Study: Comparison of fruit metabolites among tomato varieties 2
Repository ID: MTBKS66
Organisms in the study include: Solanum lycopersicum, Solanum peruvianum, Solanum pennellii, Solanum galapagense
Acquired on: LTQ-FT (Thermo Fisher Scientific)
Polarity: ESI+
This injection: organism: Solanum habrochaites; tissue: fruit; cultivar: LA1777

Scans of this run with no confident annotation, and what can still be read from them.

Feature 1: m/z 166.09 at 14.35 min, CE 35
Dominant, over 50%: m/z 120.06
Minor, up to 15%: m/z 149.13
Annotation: Ion formula probably C9H12NO2+.

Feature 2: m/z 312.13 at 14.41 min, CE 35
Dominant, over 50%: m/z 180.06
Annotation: Ion formula probably C12H18N5O5+. A better scan would help confirm this.
Ranked candidates for C12H17N5O5 [M+H]+: N2,N2-Dimethylguanosine, CN(C)c1nc2c(ncn2C2OC(CO)C(O)C2O)c(=O)[nH]1, p=0.26 | OCCNc1ncnc2c1ncn2C1OC(CO)C(O)C1O, p=0.04 | CCNc1nc2c(ncn2C2OC(CO)C(O)C2O)c(=O)[nH]1, p=0.03 | other, p=0.67

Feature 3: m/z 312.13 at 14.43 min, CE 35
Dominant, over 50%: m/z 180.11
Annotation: Ion formula probably C12H18N5O5+. A better scan would help confirm this.
Ranked candidates for C12H17N5O5 [M+H]+: N2,N2-Dimethylguanosine, CN(C)c1nc2c(ncn2C2OC(CO)C(O)C2O)c(=O)[nH]1, p=0.26 | OCCNc1ncnc2c1ncn2C1OC(CO)C(O)C1O, p=0.04 | CCNc1nc2c(ncn2C2OC(CO)C(O)C2O)c(=O)[nH]1, p=0.03 | other, p=0.67

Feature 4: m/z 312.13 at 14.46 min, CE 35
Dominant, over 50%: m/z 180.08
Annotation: Ion formula probably C12H18N5O5+. A better scan would help confirm this.
Ranked candidates for C12H17N5O5 [M+H]+: N2,N2-Dimethylguanosine, CN(C)c1nc2c(ncn2C2OC(CO)C(O)C2O)c(=O)[nH]1, p=0.26 | OCCNc1ncnc2c1ncn2C1OC(CO)C(O)C1O, p=0.04 | CCNc1nc2c(ncn2C2OC(CO)C(O)C2O)c(=O)[nH]1, p=0.03 | other, p=0.67

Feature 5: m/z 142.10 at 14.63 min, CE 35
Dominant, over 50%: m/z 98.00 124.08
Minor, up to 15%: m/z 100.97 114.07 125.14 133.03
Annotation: Ion formula probably C6H12N3O+. A better scan would help confirm this.

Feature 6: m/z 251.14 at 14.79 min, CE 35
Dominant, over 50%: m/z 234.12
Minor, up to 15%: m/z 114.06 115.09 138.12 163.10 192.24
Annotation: Ion formula probably C13H19N2O3+. A better scan would help confirm this.

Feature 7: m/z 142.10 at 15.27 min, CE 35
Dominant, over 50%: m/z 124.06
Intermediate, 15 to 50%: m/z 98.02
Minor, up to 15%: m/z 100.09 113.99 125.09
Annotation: Ion formula C6H12N3O+; adduct and structure open. A better scan would help confirm this.

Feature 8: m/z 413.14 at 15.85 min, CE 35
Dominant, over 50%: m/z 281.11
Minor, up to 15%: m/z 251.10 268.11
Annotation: Tentatively N6-Threonylcarbamoyladenosine, CC(O)C(NC(=O)Nc1ncnc2c1ncn2C1OC(CO)C(O)C1O)C(=O)O (C15H20N6O8, [M+H]+). A better scan would help confirm this.
Ranked candidates for C15H20N6O8 [M+H]+: N6-Threonylcarbamoyladenosine, CC(O)C(NC(=O)Nc1ncnc2c1ncn2C1OC(CO)C(O)C1O)C(=O)O, p=0.55 | other, p=0.45

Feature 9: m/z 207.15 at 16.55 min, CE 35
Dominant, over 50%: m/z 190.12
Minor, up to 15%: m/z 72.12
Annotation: Ion formula probably C12H19N2O+. A better scan would help confirm this.

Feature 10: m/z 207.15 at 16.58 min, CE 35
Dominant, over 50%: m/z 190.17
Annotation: Ion formula C12H19N2O+; adduct and structure open. A better scan would help confirm this.

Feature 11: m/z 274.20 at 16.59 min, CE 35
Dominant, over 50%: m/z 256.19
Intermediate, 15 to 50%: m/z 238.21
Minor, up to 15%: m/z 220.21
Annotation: Ion formula probably C14H28NO4+.

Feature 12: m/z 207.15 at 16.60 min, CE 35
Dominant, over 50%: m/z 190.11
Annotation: Ion formula C12H19N2O+; adduct and structure open. A better scan would help confirm this.

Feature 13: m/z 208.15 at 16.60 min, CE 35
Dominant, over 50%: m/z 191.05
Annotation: Ion formula probably C12H19N2O+. The selected precursor is its M+1 isotope peak.

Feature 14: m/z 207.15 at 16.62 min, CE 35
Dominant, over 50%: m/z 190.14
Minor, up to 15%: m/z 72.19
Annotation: Ion formula C12H19N2O+; adduct and structure open. A better scan would help confirm this.

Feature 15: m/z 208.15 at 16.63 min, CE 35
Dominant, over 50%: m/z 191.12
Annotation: Ion formula probably C12H19N2O+. The selected precursor is its M+1 isotope peak.

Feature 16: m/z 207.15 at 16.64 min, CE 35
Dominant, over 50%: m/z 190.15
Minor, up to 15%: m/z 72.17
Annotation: Ion formula C12H19N2O+; adduct and structure open. A better scan would help confirm this.

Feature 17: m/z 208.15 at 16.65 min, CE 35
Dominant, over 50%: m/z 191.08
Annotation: Ion formula probably C12H19N2O+. The selected precursor is its M+1 isotope peak.

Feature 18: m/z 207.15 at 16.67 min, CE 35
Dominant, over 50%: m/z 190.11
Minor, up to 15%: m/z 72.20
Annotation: Ion formula C12H19N2O+; adduct and structure open. A better scan would help confirm this.

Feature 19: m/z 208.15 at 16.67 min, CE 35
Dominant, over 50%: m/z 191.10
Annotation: Ion formula probably C12H19N2O+. The selected precursor is its M+1 isotope peak.

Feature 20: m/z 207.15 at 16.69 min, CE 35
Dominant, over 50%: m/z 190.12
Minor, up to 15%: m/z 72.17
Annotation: Ion formula C12H19N2O+; adduct and structure open. A better scan would help confirm this.
Ranked candidates for C12H18N2O [M+H]+: 1-(4-morpholin-4-ylphenyl)ethanamine, CC(N)c1ccc(N2CCOCC2)cc1, p=0.22 | 2-morpholin-4-yl-1-phenylethanamine, NC(CN1CCOCC1)c1ccccc1, p=0.03 | other, p=0.75

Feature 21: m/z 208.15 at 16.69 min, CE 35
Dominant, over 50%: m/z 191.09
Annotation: Ion formula C12H19N2O+; adduct and structure open. The selected precursor is its M+1 isotope peak.

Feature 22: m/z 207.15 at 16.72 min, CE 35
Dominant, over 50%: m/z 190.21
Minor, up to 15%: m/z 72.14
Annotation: Ion formula probably C12H19N2O+. A better scan would help confirm this.

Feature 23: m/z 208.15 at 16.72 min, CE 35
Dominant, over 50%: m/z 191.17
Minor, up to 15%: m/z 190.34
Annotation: Ion formula probably C12H19N2O+. The selected precursor is its M+1 isotope peak.

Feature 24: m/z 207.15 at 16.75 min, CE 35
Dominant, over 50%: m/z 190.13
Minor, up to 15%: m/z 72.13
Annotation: Ion formula probably C12H19N2O+. A better scan would help confirm this.

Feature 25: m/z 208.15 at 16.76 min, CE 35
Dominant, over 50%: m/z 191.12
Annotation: Ion formula probably C12H19N2O+. The selected precursor is its M+1 isotope peak.

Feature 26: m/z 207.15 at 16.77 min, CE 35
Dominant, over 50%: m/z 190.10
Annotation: Ion formula probably C12H19N2O+. A better scan would help confirm this.

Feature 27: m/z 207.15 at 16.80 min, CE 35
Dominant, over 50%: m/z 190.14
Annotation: Ion formula probably C12H19N2O+. A better scan would help confirm this.

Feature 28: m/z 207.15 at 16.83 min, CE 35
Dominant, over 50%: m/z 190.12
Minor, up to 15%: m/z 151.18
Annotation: Ion formula probably C12H19N2O+.
Ranked candidates for C12H18N2O [M+H]+: 1-(4-morpholin-4-ylphenyl)ethanamine, CC(N)c1ccc(N2CCOCC2)cc1, p=0.18 | 3-(1-aminoethyl)-1-methyl-5,6,7,8-tetrahydroquinolin-2-one, CC(N)c1cc2c(n(C)c1=O)CCCC2, p=0.05 | other, p=0.77

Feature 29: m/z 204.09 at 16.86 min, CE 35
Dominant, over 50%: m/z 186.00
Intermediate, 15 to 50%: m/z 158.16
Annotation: Ion formula probably C8H14NO5+. A better scan would help confirm this.

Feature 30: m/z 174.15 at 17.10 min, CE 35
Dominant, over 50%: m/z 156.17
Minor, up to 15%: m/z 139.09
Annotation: Ion formula probably C9H20NO2+. A better scan would help confirm this.

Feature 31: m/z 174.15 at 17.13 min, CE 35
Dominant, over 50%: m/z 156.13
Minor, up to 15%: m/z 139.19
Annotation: Ion formula probably C9H20NO2+. A better scan would help confirm this.

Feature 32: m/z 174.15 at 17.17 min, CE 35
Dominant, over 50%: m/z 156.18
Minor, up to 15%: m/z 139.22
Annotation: Ion formula probably C9H20NO2+. A better scan would help confirm this.

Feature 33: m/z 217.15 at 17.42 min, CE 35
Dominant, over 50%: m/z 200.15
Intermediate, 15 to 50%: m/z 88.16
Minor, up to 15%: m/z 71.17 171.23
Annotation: Ion formula probably C10H21N2O3+. A better scan would help confirm this.
Ranked candidates for C10H20N2O3 [M+H]+: 2-amino-5-oxo-5-(pentylamino)pentanoic acid, CCCCCNC(=O)CCC(N)C(=O)O, p=0.23 | other, p=0.77

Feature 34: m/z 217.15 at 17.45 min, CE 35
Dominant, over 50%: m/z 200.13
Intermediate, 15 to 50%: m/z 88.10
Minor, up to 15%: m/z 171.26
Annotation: Ion formula probably C10H21N2O3+. A better scan would help confirm this.
